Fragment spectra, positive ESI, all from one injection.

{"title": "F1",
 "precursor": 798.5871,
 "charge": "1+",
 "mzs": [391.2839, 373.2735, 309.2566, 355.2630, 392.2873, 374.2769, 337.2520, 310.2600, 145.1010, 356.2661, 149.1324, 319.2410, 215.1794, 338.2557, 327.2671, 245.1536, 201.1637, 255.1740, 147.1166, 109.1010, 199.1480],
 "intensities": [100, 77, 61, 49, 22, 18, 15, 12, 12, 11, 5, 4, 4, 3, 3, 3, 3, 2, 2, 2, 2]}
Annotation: Likely 12-Ketolithocholic acid, CC(CCC(=O)O)C1CCC2C3CCC4CC(O)CCC4(C)C3CC(=O)C12C or a close isomer (C24H38O4, [2M+NH4]+). Class: Steroids and steroid derivatives. This ion alone may not settle the call. Confidence 0.78. It comes off at 4.7 min.

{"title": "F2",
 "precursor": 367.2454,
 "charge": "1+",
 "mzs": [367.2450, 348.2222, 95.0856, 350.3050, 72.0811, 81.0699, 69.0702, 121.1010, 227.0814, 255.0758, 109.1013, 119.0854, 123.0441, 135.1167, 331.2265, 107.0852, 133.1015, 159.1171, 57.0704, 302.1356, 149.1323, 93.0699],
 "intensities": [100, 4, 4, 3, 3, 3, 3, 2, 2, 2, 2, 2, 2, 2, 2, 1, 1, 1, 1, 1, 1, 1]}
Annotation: Ion formula probably C19H36NaO5+. A better scan would help confirm this. Confidence 0.83. It comes off at 4.8 min.

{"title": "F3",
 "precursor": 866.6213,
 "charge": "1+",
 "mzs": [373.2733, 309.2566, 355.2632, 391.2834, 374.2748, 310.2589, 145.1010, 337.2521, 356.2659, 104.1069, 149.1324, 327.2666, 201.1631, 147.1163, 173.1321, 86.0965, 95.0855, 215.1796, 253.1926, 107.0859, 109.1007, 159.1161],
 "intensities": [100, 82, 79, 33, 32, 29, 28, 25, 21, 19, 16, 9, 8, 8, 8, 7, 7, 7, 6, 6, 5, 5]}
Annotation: Low-mass fragments fit 149.1324 C11H17+, 145.1010 C11H13+, 104.1069 C5H14NO+. Often a marker: 104.1069 (choline); isomers are possible. Formula: undetermined. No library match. It comes off at 4.8 min.

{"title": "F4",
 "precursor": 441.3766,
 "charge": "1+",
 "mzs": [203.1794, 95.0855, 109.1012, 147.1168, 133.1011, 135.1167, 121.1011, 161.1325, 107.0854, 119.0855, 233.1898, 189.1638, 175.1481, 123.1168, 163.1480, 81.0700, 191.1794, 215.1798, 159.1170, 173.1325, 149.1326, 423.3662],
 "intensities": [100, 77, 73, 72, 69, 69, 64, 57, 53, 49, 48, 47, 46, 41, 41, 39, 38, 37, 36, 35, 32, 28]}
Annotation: Mass differences fit H2O to 423.3662. Tentative formulas, best first: C24H49N4O3+, score 0.53. Top candidate: [M+H]+ of C24H48N4O3. Assuming C24H49N4O3+: peaks explained: 203.1794 C15H23+, 95.0855 C7H11+. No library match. It comes off at 4.7 min.

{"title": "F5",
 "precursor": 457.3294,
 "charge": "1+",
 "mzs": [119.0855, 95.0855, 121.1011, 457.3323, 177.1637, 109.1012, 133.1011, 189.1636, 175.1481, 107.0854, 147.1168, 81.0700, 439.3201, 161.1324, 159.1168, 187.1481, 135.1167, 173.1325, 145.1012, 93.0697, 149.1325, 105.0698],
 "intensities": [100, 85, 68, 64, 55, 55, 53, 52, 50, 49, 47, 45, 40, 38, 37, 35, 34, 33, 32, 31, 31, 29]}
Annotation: Mass differences fit H2O to 439.3201. Composition C29H45O4+; not identified further. A better scan would help confirm this. Confidence 0.98. It comes off at 4.9 min.

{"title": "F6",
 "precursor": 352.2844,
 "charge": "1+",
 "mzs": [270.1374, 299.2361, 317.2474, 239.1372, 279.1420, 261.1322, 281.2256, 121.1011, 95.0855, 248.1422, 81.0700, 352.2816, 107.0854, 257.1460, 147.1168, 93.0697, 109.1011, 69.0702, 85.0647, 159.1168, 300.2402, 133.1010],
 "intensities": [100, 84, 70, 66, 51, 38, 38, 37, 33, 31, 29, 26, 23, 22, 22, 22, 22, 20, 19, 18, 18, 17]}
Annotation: Mass differences fit H2O + NH3 to 317.2474. Main product ions: 317.2474 C21H33O2+, 299.2361 C21H31O+, 281.2256 C21H29+. C21H38NO3+; most likely C21H34O3 as [M+NH4]+. No structure assigned. Confidence 0.86. It comes off at 4.7 min.
Chance of each structure for C21H34O3 [M+NH4]+: 0.27 CC(=O)C1CCC2C3CC(O)C4CC(O)CCC4(C)C3CCC12C; 0.20 5alpha-pregnan-3alpha,11beta-diol-20-one, CC(=O)C1CCC2C3CCC4CC(O)CCC4(C)C3C(O)CC12C; 0.10 3alpha,12alpha-Dihydroxy-5beta-pregnan-20-one, CC(=O)C1CCC2C3CCC4CC(O)CCC4(C)C3CC(O)C12C; 0.06 CC(=O)C1CCC2C3CCC4CC(O)(O)CCC4(C)C3CCC12C; 0.05 3beta,14beta-dihydroxy-5beta-pregnane-20-one, CC(=O)C1CCC2(O)C3CCC4CC(O)CCC4(C)C3CCC12C; 0.32 not listed

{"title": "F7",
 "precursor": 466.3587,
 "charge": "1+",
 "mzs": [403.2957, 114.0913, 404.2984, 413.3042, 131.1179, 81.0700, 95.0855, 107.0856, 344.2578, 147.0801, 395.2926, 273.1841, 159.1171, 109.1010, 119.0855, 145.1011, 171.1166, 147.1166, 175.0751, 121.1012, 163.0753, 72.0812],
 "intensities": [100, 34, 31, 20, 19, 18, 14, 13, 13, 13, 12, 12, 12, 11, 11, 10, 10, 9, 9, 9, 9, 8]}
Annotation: Low-mass fragments fit 107.0856 C8H11+, 95.0855 C7H11+, 81.0700 C6H9+. Formula: undetermined. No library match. It comes off at 4.7 min.

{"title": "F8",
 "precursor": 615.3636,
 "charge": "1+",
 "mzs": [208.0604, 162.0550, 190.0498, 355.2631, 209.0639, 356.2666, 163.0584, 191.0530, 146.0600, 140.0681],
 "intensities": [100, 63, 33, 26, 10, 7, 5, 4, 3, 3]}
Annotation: Main product ions: 355.2631 C24H35O2+, 208.0604 C10H10NO4+, 190.0498 C10H8NO3+, 162.0550 C9H8NO2+. Ion formula probably C34H51N2O8+. Class: Steroids and steroid derivatives. Confidence 0.65. It comes off at 4.9 min.

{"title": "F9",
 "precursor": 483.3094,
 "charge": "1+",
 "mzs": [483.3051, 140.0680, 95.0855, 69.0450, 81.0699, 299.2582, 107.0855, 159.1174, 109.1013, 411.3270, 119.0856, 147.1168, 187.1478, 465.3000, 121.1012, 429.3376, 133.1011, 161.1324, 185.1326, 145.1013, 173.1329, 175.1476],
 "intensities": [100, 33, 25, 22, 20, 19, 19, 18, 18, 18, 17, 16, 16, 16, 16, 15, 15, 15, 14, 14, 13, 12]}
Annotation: Mass differences fit H2O to 465.3000. Low-mass fragments fit 95.0855 C7H11+, 81.0699 C6H9+, 69.0450 C3H5N2+. Formula: undetermined. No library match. It comes off at 4.9 min.

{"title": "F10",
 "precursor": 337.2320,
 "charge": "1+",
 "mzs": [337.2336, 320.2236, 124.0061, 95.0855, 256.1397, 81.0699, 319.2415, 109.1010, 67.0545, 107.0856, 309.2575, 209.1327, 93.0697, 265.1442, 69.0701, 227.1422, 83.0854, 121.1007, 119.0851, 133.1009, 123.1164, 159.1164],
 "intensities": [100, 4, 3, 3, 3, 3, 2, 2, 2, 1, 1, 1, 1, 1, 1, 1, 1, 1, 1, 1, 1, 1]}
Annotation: Fragment formulas: 109.1010 C8H13+, 107.0856 C8H11+, 95.0855 C7H11+, 93.0697 C7H9+, 81.0699 C6H9+, 67.0545 C5H7+. C18H34NaO4+; most likely C18H34O4 as [M+Na]+. No structure assigned. Confidence 0.79. It comes off at 4.8 min.

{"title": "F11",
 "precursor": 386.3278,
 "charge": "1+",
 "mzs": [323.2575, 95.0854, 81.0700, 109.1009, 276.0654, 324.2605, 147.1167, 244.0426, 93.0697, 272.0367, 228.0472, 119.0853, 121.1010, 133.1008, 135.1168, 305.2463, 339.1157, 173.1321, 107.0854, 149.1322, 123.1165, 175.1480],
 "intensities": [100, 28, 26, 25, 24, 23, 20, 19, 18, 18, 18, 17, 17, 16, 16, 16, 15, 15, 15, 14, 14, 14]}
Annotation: Low-mass fragments fit 109.1009 C8H13+, 95.0854 C7H11+, 81.0700 C6H9+. Tentative formulas, best first: C22H44NO4+, score 0.18. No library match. It comes off at 4.8 min.

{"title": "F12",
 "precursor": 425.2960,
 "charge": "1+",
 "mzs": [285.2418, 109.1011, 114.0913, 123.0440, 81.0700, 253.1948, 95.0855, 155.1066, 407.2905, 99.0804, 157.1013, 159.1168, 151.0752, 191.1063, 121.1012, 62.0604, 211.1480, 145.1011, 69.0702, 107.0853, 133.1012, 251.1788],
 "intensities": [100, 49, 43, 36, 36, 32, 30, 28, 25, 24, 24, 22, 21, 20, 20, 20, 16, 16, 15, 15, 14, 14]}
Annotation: Low-mass fragments fit 109.1011 C8H13+, 95.0855 C7H11+, 81.0700 C6H9+. Formula: undetermined. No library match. It comes off at 4.8 min.

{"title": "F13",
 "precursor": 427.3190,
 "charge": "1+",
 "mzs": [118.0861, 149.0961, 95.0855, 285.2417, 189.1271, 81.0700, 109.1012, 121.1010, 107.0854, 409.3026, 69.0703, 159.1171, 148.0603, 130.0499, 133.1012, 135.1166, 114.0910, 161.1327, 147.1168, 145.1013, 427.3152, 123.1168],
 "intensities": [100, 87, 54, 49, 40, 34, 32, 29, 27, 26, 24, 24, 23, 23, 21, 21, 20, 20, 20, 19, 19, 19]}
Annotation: Composition C28H43O3+; not identified further. Confidence 1.00. It comes off at 4.8 min.

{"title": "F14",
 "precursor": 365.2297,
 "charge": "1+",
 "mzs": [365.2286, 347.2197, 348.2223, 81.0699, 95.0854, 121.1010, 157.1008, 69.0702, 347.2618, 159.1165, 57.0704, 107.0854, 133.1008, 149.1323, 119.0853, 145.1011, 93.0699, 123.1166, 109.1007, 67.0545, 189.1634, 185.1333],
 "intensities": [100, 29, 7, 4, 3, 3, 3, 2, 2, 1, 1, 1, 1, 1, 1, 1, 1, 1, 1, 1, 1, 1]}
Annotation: Mass differences fit H2O to 347.2197. Peaks explained: 347.2197 C19H32NaO4+, 159.1165 C12H15+, 157.1008 C12H13+, 95.0854 C7H11+, 81.0699 C6H9+, 69.0702 C5H9+. C19H34NaO5+; most likely C19H34O5 as [M+Na]+. No structure assigned. Confidence 0.76. It comes off at 4.8 min.

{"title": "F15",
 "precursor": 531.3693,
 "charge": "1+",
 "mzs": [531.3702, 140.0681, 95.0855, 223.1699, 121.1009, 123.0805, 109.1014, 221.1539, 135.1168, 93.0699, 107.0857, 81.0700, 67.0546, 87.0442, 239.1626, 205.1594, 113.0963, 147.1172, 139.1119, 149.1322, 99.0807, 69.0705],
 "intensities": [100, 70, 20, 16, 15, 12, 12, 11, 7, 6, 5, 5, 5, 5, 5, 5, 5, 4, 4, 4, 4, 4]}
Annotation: Low-mass fragments fit 135.1168 C10H15+, 109.1014 C8H13+, 95.0855 C7H11+. Formula: undetermined. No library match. It comes off at 4.8 min.

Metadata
Species: Mus musculus
Instrument: Q Exactive
Preparation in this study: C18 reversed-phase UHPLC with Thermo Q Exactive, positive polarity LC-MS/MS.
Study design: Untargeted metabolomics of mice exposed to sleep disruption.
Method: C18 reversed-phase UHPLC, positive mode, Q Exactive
Treatment: sleep disruption (group not specified)
Strain: C57BL/6N
Title: ONR MouseStudy
Keywords: Sleep disruption
